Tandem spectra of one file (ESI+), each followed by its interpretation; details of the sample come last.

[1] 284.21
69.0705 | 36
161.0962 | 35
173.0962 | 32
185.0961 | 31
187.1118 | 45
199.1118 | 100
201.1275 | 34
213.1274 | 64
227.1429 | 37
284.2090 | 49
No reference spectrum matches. No confident formula. Retention 5.2 min.

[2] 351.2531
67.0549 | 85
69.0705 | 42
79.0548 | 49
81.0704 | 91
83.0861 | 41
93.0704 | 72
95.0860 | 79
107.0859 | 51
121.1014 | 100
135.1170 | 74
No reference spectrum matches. No confident formula. By mass alone: 135.1170 C10H15+, 121.1014 C9H13+, 107.0859 C8H11+, 95.0860 C7H11+, 93.0704 C7H9+, 83.0861 C6H11+, 81.0704 C6H9+, 79.0548 C6H7+. Retention 5.2 min.

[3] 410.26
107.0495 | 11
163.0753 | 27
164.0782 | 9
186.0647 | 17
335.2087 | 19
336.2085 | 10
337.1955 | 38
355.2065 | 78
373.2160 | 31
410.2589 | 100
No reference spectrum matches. No confident formula. By mass alone: 107.0495 C7H7O+. Retention 5.2 min.

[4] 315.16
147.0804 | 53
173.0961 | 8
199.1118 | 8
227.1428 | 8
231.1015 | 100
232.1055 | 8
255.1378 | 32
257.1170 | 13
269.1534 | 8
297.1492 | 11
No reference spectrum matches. No confident formula. Retention 5.2 min.

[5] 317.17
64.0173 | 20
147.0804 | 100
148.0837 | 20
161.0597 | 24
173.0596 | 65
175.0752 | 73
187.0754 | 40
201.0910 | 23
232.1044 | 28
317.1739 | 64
Probably not a sample metabolite as such: calcium adduct ion, CaC14H31NO2S+. (p = 0.59). Retention 5.2 min.

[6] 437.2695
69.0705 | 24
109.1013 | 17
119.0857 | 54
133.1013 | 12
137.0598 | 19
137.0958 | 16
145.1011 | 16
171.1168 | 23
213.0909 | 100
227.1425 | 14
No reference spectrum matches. No confident formula. By mass alone: 171.1168 C13H15+, 145.1011 C11H13+, 133.1013 C10H13+, 119.0857 C9H11+, 109.1013 C8H13+. Retention 5.2 min.

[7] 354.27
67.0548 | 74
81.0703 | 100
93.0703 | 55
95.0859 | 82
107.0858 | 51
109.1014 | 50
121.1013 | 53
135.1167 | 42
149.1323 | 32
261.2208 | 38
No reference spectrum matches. No confident formula. By mass alone: 149.1323 C11H17+, 135.1167 C10H15+, 121.1013 C9H13+, 109.1014 C8H13+, 107.0858 C8H11+, 95.0859 C7H11+, 93.0703 C7H9+, 81.0703 C6H9+, 67.0548 C5H7+. Retention 5.2 min.

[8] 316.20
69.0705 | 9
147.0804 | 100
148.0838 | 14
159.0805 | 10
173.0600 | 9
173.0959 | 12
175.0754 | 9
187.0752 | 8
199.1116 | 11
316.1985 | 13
Tentative composition C20H27O3+. The selected precursor is its M+1 isotope peak. (p = 0.87). Retention 5.3 min.

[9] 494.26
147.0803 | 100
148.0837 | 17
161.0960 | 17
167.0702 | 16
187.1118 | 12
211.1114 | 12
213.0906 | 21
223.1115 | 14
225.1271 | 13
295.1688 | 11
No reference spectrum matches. No confident formula. By mass alone: 161.0960 C11H13O+, 147.0803 C10H11O+. Retention 5.3 min.

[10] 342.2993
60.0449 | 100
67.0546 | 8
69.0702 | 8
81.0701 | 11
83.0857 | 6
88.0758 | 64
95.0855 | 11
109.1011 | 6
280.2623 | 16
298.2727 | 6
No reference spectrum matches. No confident formula. By mass alone: 109.1011 C8H13+, 95.0855 C7H11+, 88.0758 C4H10NO+, 83.0857 C6H11+, 81.0701 C6H9+, 69.0702 C5H9+, 67.0546 C5H7+, 60.0449 C2H6NO+. Retention 5.3 min.

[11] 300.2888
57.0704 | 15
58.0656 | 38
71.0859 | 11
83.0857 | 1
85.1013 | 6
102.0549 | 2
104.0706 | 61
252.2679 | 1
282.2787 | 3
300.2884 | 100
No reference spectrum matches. No confident formula. By mass alone: 104.0706 C4H10NO2+, 85.1013 C6H13+, 71.0859 C5H11+, 58.0656 C3H8N+, 57.0704 C4H9+. Retention 5.3 min.

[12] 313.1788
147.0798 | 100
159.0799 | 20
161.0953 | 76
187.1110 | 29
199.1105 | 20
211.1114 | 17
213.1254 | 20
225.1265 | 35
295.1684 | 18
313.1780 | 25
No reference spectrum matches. No confident formula. Retention 5.3 min.

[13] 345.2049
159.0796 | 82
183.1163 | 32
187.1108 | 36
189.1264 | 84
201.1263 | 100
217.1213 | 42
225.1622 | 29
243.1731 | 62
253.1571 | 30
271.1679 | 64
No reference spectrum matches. No confident formula. Retention 5.3 min.

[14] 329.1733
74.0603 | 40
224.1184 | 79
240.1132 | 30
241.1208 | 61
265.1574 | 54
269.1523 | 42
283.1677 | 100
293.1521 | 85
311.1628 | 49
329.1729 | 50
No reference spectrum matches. No confident formula. By mass alone: 74.0603 C3H8NO+. Retention 5.3 min.

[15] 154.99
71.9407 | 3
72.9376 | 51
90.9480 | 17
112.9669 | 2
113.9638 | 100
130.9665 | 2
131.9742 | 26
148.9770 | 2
Reads as inorganic or metal-containing ion. (p = 0.80). Retention 5.4 min.

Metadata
Organism: Euphorbiaceae
MS platform: Q-Exactive Plus
Preparation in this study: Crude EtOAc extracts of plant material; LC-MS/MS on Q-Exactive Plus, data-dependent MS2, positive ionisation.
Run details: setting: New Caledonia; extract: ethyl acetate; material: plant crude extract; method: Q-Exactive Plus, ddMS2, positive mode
Title: New Caledonian Euphorbiaceae part2
